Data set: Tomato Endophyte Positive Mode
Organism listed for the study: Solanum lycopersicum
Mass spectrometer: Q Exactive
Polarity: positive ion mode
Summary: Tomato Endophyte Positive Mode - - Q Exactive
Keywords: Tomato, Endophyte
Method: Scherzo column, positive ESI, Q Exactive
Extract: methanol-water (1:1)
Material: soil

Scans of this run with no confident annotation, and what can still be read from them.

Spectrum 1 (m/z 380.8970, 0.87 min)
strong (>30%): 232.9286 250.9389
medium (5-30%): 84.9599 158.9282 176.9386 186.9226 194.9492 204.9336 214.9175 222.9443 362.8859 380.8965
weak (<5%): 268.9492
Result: Likely inorganic or metal-containing ion. (p = 0.80)

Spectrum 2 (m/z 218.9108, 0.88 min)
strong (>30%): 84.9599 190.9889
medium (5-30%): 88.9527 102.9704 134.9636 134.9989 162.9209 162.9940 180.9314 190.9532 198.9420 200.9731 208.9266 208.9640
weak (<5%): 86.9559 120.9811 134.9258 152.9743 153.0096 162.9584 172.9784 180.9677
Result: Likely inorganic or metal-containing ion. (p = 0.80)

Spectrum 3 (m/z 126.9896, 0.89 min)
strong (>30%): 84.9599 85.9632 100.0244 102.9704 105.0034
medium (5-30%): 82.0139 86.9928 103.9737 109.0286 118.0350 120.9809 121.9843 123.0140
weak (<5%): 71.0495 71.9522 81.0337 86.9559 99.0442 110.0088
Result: Likely inorganic or metal-containing ion. A better scan would help confirm this. (p = 0.78)
